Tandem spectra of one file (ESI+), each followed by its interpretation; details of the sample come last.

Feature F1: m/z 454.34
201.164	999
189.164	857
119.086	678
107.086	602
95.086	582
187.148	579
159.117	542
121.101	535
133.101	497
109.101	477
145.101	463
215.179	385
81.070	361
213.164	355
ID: Ion formula C30H45O3+; adduct and structure open. Likely class: Prenol lipids. What was isolated is the M+1 isotope of that ion. Confidence 0.98. Retention time: 4.5 min.

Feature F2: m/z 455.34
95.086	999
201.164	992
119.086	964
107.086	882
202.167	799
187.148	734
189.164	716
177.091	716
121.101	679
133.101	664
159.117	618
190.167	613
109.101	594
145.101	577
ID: Small ions: 159.117 C12H15+, 145.101 C11H13+, 119.086 C9H11+, 109.101 C8H13+, 107.086 C8H11+, 95.086 C7H11+. No formula scored well. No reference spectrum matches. Retention time: 4.5 min.

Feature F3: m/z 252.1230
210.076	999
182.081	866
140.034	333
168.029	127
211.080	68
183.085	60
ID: Small ions: 140.034 C6H6NO3+. No formula scored well. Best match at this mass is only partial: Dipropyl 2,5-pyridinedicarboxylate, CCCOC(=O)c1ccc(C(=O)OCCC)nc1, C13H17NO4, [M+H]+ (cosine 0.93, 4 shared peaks). Retention time: 4.5 min.

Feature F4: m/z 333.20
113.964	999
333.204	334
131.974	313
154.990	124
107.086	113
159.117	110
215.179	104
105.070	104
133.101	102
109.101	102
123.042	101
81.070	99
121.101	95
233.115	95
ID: Small ions: 159.117 C12H15+, 109.101 C8H13+, 107.086 C8H11+, 105.070 C8H9+, 81.070 C6H9+. No formula scored well. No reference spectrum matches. Retention time: 4.6 min.

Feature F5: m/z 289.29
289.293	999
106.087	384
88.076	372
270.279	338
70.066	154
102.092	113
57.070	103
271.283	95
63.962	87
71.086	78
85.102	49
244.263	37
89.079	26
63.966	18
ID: Small ions: 88.076 C4H10NO+, 85.102 C6H13+, 71.086 C5H11+, 70.066 C4H8N+, 57.070 C4H9+. Possible markers: 70.066 (proline immonium). No formula scored well. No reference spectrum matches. Retention time: 4.7 min.

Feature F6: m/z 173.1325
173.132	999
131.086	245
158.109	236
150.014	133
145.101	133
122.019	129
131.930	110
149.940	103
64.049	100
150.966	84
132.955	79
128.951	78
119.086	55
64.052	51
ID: Small ions: 131.086 C10H11+, 119.086 C9H11+. No formula scored well. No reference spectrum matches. Retention time: 4.7 min.

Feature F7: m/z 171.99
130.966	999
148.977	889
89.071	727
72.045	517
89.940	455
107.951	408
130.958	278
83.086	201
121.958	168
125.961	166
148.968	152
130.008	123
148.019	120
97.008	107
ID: Likely inorganic or metal-containing ion. Confidence 0.80. Retention time: 4.7 min.

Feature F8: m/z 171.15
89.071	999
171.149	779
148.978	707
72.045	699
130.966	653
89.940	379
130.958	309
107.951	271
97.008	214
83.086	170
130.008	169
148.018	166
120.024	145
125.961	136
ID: Small ions: 89.071 C3H9N2O+, 83.086 C6H11+, 72.045 C3H6NO+. No formula scored well. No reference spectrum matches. Retention time: 4.7 min.

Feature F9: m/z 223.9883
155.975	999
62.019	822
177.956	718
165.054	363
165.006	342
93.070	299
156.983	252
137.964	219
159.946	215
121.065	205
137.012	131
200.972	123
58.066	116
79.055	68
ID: Likely inorganic or metal-containing ion. Confidence 0.80. Retention time: 4.7 min.

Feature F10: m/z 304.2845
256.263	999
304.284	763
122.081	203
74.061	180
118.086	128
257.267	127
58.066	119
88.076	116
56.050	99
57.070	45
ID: Small ions: 122.081 C4H12NO3+, 118.086 C5H12NO2+, 88.076 C4H10NO+, 74.061 C3H8NO+, 58.066 C3H8N+, 56.050 C3H6N+. No formula scored well. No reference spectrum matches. Retention time: 4.7 min.

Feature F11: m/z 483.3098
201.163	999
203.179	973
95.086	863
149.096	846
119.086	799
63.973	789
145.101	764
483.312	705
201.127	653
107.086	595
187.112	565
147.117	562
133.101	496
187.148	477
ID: Small ions: 149.096 C10H13O+, 147.117 C11H15+, 145.101 C11H13+, 119.086 C9H11+, 107.086 C8H11+, 95.086 C7H11+. No formula scored well. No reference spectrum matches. Retention time: 4.7 min.

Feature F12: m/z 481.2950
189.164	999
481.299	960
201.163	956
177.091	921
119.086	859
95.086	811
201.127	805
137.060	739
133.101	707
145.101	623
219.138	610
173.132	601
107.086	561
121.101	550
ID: Small ions: 173.132 C13H17+, 145.101 C11H13+, 119.086 C9H11+, 107.086 C8H11+, 95.086 C7H11+. No formula scored well. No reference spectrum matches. Retention time: 4.7 min.

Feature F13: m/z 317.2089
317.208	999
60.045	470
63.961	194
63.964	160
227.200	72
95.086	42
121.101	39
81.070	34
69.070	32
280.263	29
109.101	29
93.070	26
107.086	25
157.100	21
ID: Small ions: 109.101 C8H13+, 107.086 C8H11+, 95.086 C7H11+, 93.070 C7H9+, 81.070 C6H9+, 69.070 C5H9+, 60.045 C2H6NO+. No formula scored well. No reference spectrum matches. Retention time: 4.7 min.

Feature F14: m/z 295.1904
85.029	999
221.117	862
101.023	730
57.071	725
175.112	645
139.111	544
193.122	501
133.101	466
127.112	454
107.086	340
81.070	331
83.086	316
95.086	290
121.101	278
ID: Small ions: 127.112 C8H15O+, 107.086 C8H11+, 101.023 C4H5O3+, 95.086 C7H11+, 85.029 C4H5O2+, 83.086 C6H11+, 81.070 C6H9+, 57.071 C4H9+. No formula scored well. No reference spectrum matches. Retention time: 4.8 min.

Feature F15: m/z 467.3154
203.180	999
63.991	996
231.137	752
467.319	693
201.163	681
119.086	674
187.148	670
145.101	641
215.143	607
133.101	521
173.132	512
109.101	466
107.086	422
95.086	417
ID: Small ions: 145.101 C11H13+, 119.086 C9H11+, 109.101 C8H13+, 107.086 C8H11+, 95.086 C7H11+. No formula scored well. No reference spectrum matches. Retention time: 4.8 min.

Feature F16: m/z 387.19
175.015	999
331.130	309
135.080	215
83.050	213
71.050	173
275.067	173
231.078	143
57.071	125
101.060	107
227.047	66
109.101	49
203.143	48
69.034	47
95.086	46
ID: Small ions: 135.080 C9H11O+, 101.060 C5H9O2+, 83.050 C5H7O+, 71.050 C4H7O+. No formula scored well. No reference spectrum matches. Retention time: 4.8 min.

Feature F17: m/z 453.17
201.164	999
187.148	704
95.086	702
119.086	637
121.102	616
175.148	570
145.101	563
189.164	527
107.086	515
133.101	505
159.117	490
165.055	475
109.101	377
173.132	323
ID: Small ions: 173.132 C13H17+, 159.117 C12H15+, 119.086 C9H11+, 109.101 C8H13+, 107.086 C8H11+, 95.086 C7H11+. No formula scored well. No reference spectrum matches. Retention time: 4.8 min.

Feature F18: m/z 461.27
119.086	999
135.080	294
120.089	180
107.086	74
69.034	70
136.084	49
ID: Small ions: 135.080 C9H11O+, 119.086 C9H11+, 107.086 C8H11+, 69.034 C4H5O+. No formula scored well. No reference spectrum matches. Retention time: 4.8 min.

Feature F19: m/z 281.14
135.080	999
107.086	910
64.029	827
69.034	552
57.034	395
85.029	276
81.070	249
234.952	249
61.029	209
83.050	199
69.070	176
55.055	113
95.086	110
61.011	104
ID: Small ions: 135.080 C9H11O+, 107.086 C8H11+, 95.086 C7H11+, 85.029 C4H5O2+, 83.050 C5H7O+, 81.070 C6H9+, 69.070 C5H9+, 69.034 C4H5O+, 61.029 C2H5O2+, 55.055 C4H7+. No formula scored well. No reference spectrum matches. Retention time: 4.9 min.

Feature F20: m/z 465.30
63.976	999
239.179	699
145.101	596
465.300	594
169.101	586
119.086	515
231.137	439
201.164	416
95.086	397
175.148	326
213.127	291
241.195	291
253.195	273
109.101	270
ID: Small ions: 169.101 C13H13+, 145.101 C11H13+, 119.086 C9H11+, 109.101 C8H13+, 95.086 C7H11+. No formula scored well. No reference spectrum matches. Retention time: 4.9 min.

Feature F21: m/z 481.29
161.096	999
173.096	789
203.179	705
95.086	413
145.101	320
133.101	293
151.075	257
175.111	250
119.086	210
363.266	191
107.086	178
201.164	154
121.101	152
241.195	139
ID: Small ions: 145.101 C11H13+, 119.086 C9H11+, 107.086 C8H11+, 95.086 C7H11+. No formula scored well. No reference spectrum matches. Retention time: 4.9 min.

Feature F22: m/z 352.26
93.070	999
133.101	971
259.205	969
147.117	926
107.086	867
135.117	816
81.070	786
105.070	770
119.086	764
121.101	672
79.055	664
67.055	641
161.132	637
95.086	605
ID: Small ions: 147.117 C11H15+, 135.117 C10H15+, 119.086 C9H11+, 107.086 C8H11+, 105.070 C8H9+, 95.086 C7H11+, 93.070 C7H9+, 81.070 C6H9+, 79.055 C6H7+, 67.055 C5H7+. No formula scored well. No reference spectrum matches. Retention time: 4.9 min.

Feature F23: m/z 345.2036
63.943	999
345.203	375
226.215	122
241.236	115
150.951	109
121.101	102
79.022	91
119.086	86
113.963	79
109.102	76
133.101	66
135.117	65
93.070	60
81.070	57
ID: Small ions: 135.117 C10H15+, 119.086 C9H11+, 109.102 C8H13+, 93.070 C7H9+, 81.070 C6H9+. No formula scored well. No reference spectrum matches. Retention time: 4.9 min.

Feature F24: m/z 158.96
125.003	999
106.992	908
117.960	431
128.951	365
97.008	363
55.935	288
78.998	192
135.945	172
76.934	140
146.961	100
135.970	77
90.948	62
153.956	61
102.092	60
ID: Likely calcium adduct ion: CaC4H2NO2Na+. Confidence 0.69. Retention time: 5.0 min.

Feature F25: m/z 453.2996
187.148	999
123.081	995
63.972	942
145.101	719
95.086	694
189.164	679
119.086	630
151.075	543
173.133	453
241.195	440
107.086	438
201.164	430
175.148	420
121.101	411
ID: Small ions: 173.133 C13H17+, 145.101 C11H13+, 123.081 C8H11O+, 119.086 C9H11+, 107.086 C8H11+, 95.086 C7H11+. No formula scored well. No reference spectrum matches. Retention time: 5.0 min.

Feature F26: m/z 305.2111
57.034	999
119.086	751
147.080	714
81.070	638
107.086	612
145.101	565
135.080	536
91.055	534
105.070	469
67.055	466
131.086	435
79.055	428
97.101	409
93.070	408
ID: Small ions: 145.101 C11H13+, 135.080 C9H11O+, 131.086 C10H11+, 119.086 C9H11+, 107.086 C8H11+, 105.070 C8H9+, 97.101 C7H13+, 93.070 C7H9+, 91.055 C7H7+, 81.070 C6H9+, 79.055 C6H7+, 67.055 C5H7+. Possible markers: 91.055 (benzyl or tropylium). No formula scored well. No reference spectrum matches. Retention time: 5.0 min.

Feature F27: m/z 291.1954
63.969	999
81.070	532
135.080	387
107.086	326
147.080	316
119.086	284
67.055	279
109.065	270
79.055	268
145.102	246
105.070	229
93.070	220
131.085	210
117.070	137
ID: Small ions: 147.080 C10H11O+, 145.102 C11H13+, 135.080 C9H11O+, 131.085 C10H11+, 119.086 C9H11+, 117.070 C9H9+, 109.065 C7H9O+, 107.086 C8H11+, 105.070 C8H9+, 93.070 C7H9+, 81.070 C6H9+, 79.055 C6H7+, 67.055 C5H7+. No formula scored well. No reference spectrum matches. Retention time: 5.0 min.

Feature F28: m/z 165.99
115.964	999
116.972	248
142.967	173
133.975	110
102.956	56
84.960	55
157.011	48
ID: Likely inorganic or metal-containing ion. Confidence 0.80. Retention time: 5.0 min.

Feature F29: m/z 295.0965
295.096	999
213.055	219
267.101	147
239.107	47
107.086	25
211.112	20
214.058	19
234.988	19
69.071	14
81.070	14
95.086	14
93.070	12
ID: Small ions: 107.086 C8H11+, 95.086 C7H11+, 93.070 C7H9+, 81.070 C6H9+, 69.071 C5H9+. No formula scored well. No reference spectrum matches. Retention time: 5.0 min.

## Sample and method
Source: Euphorbiaceae
Instrument: Q-Exactive Plus
Preparation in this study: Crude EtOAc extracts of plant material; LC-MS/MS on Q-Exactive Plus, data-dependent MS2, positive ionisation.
Method: Q-Exactive Plus, ddMS2, positive mode
Setting: New Caledonia
Extract: ethyl acetate
Material: plant crude extract
Study: New Caledonian Euphorbiaceae part2
